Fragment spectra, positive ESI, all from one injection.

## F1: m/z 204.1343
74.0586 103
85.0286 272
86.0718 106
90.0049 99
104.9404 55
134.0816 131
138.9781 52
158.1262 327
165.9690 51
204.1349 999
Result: C8H18N3O3+; most likely C8H17N3O3 as [M+H]+. No structure assigned. A better scan would help confirm this. Confidence 0.82. It comes off at 158 s.
Chance of each structure for C8H17N3O3 [M+H]+: 0.17 CN=C(NC)NCCCC(O)C(=O)O (in silico); 0.83 not listed
Annotated peaks: 74.0586 C3H8NO+; 85.0286 C4H5O2+; 86.0718 C3H8N3+; 134.0816 C5H12NO3+ (loss of C3H6N2); 204.1349 precursor

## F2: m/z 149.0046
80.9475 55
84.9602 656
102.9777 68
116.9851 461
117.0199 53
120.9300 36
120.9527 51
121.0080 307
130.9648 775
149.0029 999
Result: Reads as inorganic or metal-containing ion. Confidence 0.80. It comes off at 158 s.

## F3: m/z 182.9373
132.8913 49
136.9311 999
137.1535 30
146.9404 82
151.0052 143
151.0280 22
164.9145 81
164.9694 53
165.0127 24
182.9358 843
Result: Reads as inorganic or metal-containing ion. Confidence 0.80. It comes off at 159 s.

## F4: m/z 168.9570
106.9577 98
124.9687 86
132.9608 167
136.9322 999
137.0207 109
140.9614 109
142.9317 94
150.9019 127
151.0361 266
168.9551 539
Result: Reads as inorganic or metal-containing ion. A better scan would help confirm this. Confidence 0.78. It comes off at 160 s.

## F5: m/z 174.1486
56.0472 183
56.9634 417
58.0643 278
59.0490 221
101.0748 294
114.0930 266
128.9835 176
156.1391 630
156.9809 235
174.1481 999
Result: The ion is C9H20NO2+. It comes off at 163 s.

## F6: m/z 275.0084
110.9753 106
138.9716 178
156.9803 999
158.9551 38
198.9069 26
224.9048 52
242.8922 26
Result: Reads as inorganic or metal-containing ion. Confidence 0.80. It comes off at 165 s.

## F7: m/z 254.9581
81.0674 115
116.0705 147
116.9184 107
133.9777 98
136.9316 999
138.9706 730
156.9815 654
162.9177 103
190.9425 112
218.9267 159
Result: Reads as inorganic or metal-containing ion. Confidence 0.80. It comes off at 166 s.

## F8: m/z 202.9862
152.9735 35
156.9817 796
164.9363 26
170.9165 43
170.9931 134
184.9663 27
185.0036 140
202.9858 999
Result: Reads as inorganic or metal-containing ion. Confidence 0.80. It comes off at 166 s.

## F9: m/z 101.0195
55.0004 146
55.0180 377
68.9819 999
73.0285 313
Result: No confident formula. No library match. It comes off at 169 s.

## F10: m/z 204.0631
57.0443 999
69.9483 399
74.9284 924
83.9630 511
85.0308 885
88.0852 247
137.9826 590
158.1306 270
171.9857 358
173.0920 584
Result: The ion is C9H11NNaO3+. Another ion of the same compound would help confirm this. Much of the strong signal is not assigned to this ion. It comes off at 170 s.

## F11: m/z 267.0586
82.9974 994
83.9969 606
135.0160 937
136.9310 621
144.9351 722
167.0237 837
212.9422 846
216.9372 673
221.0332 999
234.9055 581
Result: Neutral losses: C5H8O4 to 135.0160. No confident formula. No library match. It comes off at 170 s.

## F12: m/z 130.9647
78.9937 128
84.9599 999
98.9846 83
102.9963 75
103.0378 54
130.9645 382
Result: Neutral losses: CH2O2 to 84.9599. No confident formula. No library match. It comes off at 171 s.

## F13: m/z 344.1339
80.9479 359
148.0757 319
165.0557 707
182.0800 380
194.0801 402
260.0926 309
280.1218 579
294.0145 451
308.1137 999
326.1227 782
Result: C15H22NO8+; most likely C15H21NO8 as [M+H]+. No structure assigned. Confidence 0.78. It comes off at 173 s.
Annotated peaks: 148.0757 C9H10NO+; 182.0800 C9H12NO3+; 194.0801 C10H12NO3+; 260.0926 C14H14NO4+ (loss of CH8O4); 308.1137 C15H18NO6+ (loss of 2 H2O); 326.1227 C15H20NO7+ (loss of H2O)

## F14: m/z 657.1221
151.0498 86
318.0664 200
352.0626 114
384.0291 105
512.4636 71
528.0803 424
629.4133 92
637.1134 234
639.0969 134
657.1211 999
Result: Neutral losses: HF to 637.1134, C5H7NO3 to 528.0803. No confident formula. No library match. It comes off at 175 s.

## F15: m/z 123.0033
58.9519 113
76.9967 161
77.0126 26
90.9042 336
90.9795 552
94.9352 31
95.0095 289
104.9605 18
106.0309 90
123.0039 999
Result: Reads as inorganic or metal-containing ion. Confidence 0.80. It comes off at 176 s.

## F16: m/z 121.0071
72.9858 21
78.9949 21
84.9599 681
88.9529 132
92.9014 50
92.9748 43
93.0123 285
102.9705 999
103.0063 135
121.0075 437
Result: Reads as inorganic or metal-containing ion. Confidence 0.80. It comes off at 177 s.

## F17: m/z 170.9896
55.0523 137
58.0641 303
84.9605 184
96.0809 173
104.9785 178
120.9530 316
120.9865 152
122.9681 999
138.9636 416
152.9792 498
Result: The ion is C4H4NaO6+. A better scan would help confirm this. Confidence 0.92. It comes off at 178 s.
Annotated peaks: 104.9785 H2NaO5+ (loss of C4H2O); 122.9681 C3NaO4+ (loss of CH4O2); 138.9636 C3NaO5+ (loss of CH4O); 152.9792 C4H2NaO5+ (loss of H2O)

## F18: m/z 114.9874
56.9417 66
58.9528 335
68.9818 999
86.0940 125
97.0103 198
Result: Reads as inorganic or metal-containing ion. Confidence 0.80. It comes off at 179 s.

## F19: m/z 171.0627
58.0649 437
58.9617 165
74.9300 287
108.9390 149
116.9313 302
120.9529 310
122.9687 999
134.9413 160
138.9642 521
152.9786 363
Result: Reads as inorganic or metal-containing ion. Confidence 0.80. It comes off at 180 s.

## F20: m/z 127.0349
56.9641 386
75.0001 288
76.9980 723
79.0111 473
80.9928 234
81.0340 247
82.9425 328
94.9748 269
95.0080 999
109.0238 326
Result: Reads as magnesium adduct ion (MgC3H7N2O2+). Confidence 0.71. It comes off at 181 s.

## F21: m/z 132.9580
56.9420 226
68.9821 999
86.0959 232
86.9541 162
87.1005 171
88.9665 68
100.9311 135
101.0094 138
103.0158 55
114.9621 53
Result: Reads as inorganic or metal-containing ion. Confidence 0.80. It comes off at 183 s.

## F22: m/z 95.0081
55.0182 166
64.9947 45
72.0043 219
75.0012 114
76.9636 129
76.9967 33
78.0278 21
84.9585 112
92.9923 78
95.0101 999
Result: Reads as inorganic or metal-containing ion. A better scan would help confirm this. Confidence 0.75. It comes off at 183 s.

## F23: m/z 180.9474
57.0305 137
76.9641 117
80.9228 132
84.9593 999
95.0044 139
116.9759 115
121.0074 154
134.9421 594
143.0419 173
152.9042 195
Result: Reads as inorganic or metal-containing ion. A better scan would help confirm this. Confidence 0.78. It comes off at 183 s.

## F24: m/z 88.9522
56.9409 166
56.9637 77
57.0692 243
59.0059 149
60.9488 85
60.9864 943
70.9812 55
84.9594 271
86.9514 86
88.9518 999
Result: Reads as inorganic or metal-containing ion. Confidence 0.80. It comes off at 184 s.

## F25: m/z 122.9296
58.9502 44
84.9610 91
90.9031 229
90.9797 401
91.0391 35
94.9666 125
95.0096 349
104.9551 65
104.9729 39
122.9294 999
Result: Reads as inorganic or metal-containing ion. Confidence 0.80. It comes off at 187 s.

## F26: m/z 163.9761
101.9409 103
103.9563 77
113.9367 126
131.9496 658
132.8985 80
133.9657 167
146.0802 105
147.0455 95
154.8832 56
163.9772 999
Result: Reads as inorganic or metal-containing ion. A better scan would help confirm this. Confidence 0.76. It comes off at 188 s.

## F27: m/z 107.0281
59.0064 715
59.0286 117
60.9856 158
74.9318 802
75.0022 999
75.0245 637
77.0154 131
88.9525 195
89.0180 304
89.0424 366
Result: Neutral losses: H2O to 89.0180, CH4O to 75.0022, C2H6O to 60.9856. No confident formula. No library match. It comes off at 189 s.

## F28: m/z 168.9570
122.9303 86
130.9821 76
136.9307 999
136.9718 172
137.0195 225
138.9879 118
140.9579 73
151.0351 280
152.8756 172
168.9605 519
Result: Reads as inorganic or metal-containing ion. A better scan would help confirm this. Confidence 0.78. It comes off at 190 s.

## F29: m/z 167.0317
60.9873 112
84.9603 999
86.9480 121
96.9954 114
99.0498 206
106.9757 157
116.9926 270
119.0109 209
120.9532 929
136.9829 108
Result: Reads as inorganic or metal-containing ion. A better scan would help confirm this. Confidence 0.77. It comes off at 192 s.

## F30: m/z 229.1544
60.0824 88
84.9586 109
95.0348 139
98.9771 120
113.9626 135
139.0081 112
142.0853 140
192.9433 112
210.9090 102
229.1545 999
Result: Best ion formula, uncertain: C11H21N2O3+. This spectrum alone may not be enough to confirm it. It comes off at 192 s.

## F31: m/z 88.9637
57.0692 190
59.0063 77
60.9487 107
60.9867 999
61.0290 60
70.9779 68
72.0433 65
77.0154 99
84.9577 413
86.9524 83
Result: Reads as inorganic or metal-containing ion. Confidence 0.80. It comes off at 193 s.

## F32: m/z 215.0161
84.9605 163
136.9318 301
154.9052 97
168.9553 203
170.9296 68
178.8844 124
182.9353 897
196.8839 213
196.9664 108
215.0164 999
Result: Reads as inorganic or metal-containing ion. A better scan would help confirm this. Confidence 0.78. It comes off at 194 s.

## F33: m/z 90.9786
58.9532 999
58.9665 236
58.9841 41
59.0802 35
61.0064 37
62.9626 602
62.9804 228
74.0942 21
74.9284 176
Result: Reads as inorganic or metal-containing ion. Confidence 0.80. It comes off at 194 s.

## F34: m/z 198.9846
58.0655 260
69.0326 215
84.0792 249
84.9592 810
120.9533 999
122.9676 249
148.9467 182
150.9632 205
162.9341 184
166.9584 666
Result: Reads as inorganic or metal-containing ion. A better scan would help confirm this. Confidence 0.78. It comes off at 197 s.

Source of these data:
Source: Mus musculus
Acquired on: 6545 Q-TOF LC/MS
Study design: Bronchoalveolar lavage fluid from mice with or without induced acute respiratory distress syndrome (ARDS) was profiled by untargeted metabolomics. ARDS mice were treated with engineered extracellular vesicles carrying IL10 or IL4, compared with LPS-only and sham groups and healthy controls.
Sample: latitude and longitude as deposited: 40.00 N, 83.02 W; treatment: LPS ARDS plus IL10 engineered EVs; extract: chloroform-methanol-water (1:3:1); material: bronchoalveolar lavage fluid; health: ARDS model
Study: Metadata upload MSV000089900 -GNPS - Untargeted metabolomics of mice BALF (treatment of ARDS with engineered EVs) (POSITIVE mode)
Tags: BALF, Mouse, ARDS, Extracellular vesicles
